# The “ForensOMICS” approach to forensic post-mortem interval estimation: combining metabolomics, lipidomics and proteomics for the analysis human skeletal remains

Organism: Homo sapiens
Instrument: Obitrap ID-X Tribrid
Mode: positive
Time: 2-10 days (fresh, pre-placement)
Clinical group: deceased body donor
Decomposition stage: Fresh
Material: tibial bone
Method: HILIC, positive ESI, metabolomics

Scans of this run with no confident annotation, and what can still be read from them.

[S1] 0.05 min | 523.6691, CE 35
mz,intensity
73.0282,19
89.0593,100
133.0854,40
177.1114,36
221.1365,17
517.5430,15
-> No formula scored well. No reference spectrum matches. The spectrum may be mixed.

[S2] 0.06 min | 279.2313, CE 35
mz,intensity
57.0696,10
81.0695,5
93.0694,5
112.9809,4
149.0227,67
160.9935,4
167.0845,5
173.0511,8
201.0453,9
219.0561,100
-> Ion formula C18H31O2+; adduct and structure open. This ion alone may not settle the call. Much of the strong signal is not assigned to this ion. The spectrum may be mixed.

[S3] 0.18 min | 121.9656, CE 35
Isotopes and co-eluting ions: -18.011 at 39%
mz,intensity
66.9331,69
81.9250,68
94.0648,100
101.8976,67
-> Reads as inorganic or metal-containing ion.

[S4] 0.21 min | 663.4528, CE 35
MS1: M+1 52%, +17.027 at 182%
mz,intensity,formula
144.9752,14,
150.1734,16,
170.9679,15,
383.1396,38,C22H24O4P+
439.2026,50,C26H32O4P+
495.2648,100,C30H40O4P+ (loss of C12H24)
551.0922,14,
551.3257,35,C34H48O4P+ (loss of C8H16)
607.3910,55,C38H56O4P+ (loss of C4H8)
663.4513,27,C42H64O4P+ precursor
-> Likely Tris(2,4-di-tert-butylphenyl)phosphate, CC(C)(C)c1ccc(OP(=O)(Oc2ccc(C(C)(C)C)cc2C(C)(C)C)Oc2ccc(C(C)(C)C)cc2C(C)(C)C)c(C(C)(C)C)c1 or a close isomer (C42H63O4P, [M+H]+). Class: Organic phosphoric acids and derivatives.
Chance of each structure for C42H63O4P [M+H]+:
0.34 Tris(2,4-di-tert-butylphenyl)phosphate, CC(C)(C)c1ccc(OP(=O)(Oc2ccc(C(C)(C)C)cc2C(C)(C)C)Oc2ccc(C(C)(C)C)cc2C(C)(C)C)c(C(C)(C)C)c1
0.66 not listed

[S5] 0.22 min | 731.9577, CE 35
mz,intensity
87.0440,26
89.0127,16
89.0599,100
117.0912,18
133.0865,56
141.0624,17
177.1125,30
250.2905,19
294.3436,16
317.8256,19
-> No formula scored well. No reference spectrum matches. The spectrum may be mixed.

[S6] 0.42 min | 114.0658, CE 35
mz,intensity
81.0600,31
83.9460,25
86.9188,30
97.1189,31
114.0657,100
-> Ion formula probably C4H8N3O+. This scan alone may not settle the call. The spectrum may be mixed.

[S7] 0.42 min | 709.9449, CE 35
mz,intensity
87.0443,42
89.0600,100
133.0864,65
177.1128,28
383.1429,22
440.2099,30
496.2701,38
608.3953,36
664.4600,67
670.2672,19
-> No formula scored well. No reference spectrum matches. The spectrum may be mixed.

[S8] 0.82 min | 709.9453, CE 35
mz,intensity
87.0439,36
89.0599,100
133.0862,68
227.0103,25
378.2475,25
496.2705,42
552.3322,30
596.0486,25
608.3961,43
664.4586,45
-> No formula scored well. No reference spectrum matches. The spectrum may be mixed.

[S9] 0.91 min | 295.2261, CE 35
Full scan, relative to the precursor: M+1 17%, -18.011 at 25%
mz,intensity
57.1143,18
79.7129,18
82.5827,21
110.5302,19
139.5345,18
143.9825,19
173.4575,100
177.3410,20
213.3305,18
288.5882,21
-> Ion formula C18H31O3+; adduct and structure open. This scan alone may not settle the call. Much of the strong signal is not assigned to this ion.

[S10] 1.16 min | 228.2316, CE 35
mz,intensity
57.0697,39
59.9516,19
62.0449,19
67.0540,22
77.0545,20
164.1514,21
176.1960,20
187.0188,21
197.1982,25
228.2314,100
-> Ion formula probably C14H30NO+. The spectrum may be mixed.

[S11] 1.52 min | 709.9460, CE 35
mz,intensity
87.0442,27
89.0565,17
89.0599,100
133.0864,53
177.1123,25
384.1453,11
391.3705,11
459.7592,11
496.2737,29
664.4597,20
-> No formula scored well. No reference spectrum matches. The spectrum may be mixed.

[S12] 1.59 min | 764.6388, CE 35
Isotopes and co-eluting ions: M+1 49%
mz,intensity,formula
95.0850,15,C7H11+
109.1006,35,C8H13+
121.1006,8,C9H13+
173.1166,8,C9H17O3+
465.3565,100,C28H49O5+
467.3720,51,C28H51O5+
491.3722,68,C30H51O5+
493.3878,67,C30H53O5+
575.5019,96,C37H67O4+ (loss of C9H19NO3)
603.5331,10,C39H71O4+ (loss of C7H15NO3)
-> Likely formula C46H82O7 ([M+NH4]+, ion C46H86NO7+). Class: Glycerolipids.

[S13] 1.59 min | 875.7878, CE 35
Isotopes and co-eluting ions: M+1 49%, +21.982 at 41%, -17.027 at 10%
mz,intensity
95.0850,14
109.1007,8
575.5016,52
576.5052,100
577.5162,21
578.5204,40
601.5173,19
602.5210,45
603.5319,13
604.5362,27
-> Ion formula C55H104NO6+; adduct and structure open. What was isolated is the M+1 isotope of that ion.

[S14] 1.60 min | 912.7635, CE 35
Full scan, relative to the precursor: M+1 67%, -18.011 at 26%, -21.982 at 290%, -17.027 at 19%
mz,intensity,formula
95.0851,27,C7H11+
277.2154,41,C18H29O2+
575.5018,61,C37H67O4+
595.4703,24,
597.4862,43,
599.5017,22,C39H67O4+
601.5172,68,C39H69O4+
613.4814,69,
615.4965,64,C39H67O5+
877.7252,100,
-> Ion formula probably C55H103NNaO7+. This ion alone may not settle the call.

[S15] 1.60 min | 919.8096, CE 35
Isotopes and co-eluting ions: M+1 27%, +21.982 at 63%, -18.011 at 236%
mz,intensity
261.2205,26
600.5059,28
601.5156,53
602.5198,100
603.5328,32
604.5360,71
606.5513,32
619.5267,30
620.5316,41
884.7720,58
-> Ion formula probably C57H108NO7+. What was isolated is the M+1 isotope of that ion.

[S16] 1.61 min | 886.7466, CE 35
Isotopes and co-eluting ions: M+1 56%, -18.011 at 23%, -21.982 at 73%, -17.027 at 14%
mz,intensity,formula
95.0851,36,C7H11+
277.2156,44,C18H29O2+
573.4865,50,C37H65O4+
575.5023,100,C37H67O4+
587.4656,40,
589.4802,39,
597.4860,41,
613.4822,35,
615.4968,58,
851.7093,78,
-> Ion formula probably C53H101NNaO7+. This ion alone may not settle the call.

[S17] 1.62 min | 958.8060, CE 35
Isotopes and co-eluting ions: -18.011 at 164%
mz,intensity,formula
121.1007,42,C9H13+
131.0849,34,C10H11+
135.1162,34,C10H15+
339.2888,35,C21H39O3+
577.5170,61,C37H69O4+
603.5338,62,C39H71O4+
605.5469,100,C39H73O4+
641.5121,90,C41H69O5+
905.7541,46,C59H101O6+ (loss of 2 H2O + NH3)
907.7723,35,
-> Ion formula probably C59H108NO8+.

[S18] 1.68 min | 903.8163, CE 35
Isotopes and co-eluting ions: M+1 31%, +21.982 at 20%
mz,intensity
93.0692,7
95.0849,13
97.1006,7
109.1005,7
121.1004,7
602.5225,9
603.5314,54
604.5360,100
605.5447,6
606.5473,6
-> Ion formula C57H108NO6+; adduct and structure open. What was isolated is the M+1 isotope of that ion.

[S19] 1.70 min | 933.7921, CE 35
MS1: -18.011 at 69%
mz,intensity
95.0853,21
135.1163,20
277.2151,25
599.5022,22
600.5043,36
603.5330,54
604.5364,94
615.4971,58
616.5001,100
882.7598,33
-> Ion formula C57H106NO8+; adduct and structure open. What was isolated is the M+1 isotope of that ion.

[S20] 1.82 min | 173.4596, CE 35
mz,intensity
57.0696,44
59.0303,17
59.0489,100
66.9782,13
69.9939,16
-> No formula scored well. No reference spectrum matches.

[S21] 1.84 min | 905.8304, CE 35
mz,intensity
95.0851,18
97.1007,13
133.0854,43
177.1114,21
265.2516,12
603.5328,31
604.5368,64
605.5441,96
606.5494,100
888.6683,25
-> Ion formula probably C57H110NO6+. What was isolated is the M+1 isotope of that ion. The spectrum may be mixed.

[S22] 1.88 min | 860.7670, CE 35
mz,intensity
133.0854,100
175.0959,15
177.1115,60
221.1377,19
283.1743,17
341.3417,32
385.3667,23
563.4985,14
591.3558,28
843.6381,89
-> No formula scored well. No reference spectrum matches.

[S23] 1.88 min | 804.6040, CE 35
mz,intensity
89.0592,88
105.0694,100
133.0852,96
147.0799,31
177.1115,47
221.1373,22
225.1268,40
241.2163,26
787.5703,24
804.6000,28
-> No formula scored well. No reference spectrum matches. The spectrum may be mixed.

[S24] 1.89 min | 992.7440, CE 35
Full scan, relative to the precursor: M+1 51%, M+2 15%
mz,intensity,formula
117.0904,20,C6H13O2+
133.0852,100,C6H13O3+
134.0885,14,
161.1164,14,C8H17O3+
177.1112,46,C8H17O4+
221.1376,13,C10H21O5+
341.3412,21,C22H45O2+
342.3442,16,
385.3673,13,C24H49O3+
976.7180,79,
-> Tentatively CCCCCCCCCCCCCCCCCCOCCOCCOCCOCCOCCOCCOCCOCCOCCOCCOCCOCCOCCOCCOCCOCCO or a related isomer (C50H102O17, [M+NH4]+). Class: Organooxygen compounds.
Chance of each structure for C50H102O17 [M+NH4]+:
0.25 CCCCCCCCCCCCCCCCCCOCCOCCOCCOCCOCCOCCOCCOCCOCCOCCOCCOCCOCCOCCOCCOCCO
0.05 CC(C)CCCCCCCCCCCCCCCOCCOCCOCCOCCOCCOCCOCCOCCOCCOCCOCCOCCOCCOCCOCCOCCO
0.03 CCCCCCCCCCCCCCCCCCCOCC(CO)OCCOCCOCCOCCOCCOCCOCCOCCOCCOCCOCCOCCOCCOCCO (in silico)
0.67 not listed

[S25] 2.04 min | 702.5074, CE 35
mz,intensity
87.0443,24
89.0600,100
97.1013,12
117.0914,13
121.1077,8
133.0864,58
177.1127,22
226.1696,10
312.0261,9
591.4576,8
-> No formula scored well. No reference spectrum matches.

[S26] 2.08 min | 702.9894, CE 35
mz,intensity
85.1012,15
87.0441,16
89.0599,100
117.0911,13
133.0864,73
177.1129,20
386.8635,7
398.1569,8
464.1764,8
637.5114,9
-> No formula scored well. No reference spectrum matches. The spectrum may be mixed.

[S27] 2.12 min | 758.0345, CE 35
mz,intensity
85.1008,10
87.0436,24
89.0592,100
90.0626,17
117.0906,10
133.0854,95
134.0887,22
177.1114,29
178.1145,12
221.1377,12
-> No formula scored well. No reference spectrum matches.

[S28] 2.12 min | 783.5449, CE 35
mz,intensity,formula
87.0435,26,C4H7O2+
89.0592,100,C4H9O2+
109.1129,13,
131.0622,17,
133.0853,78,C6H13O3+
177.1113,32,C8H17O4+
242.9446,18,
244.9263,21,
347.2019,21,
647.3439,19,
-> Ion formula probably C40H79O14+.

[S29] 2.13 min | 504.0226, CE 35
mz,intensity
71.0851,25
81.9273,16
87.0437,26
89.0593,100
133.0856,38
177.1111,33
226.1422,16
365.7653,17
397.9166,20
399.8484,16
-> No formula scored well. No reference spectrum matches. The spectrum may be mixed.

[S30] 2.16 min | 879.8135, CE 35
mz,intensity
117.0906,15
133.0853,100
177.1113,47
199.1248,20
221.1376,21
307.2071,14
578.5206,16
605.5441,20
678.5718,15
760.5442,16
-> No formula scored well. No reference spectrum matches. The spectrum may be mixed.

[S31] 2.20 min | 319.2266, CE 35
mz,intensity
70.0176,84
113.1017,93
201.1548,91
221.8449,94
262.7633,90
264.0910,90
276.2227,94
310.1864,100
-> Ion formula probably C20H31O3+. This scan alone may not settle the call. Much of the strong signal is not assigned to this ion.

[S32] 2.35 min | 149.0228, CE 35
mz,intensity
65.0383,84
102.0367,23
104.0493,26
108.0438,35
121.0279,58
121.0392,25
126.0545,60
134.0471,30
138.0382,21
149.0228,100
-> Ion formula C8H5O3+; adduct and structure open. The spectrum may be mixed.

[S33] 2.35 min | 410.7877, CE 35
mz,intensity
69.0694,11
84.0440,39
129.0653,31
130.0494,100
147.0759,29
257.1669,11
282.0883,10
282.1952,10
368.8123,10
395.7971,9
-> No formula scored well. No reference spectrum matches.

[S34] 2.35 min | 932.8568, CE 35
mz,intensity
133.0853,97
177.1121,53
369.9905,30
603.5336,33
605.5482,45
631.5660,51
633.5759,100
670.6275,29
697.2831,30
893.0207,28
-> No formula scored well. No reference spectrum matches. The spectrum may be mixed.
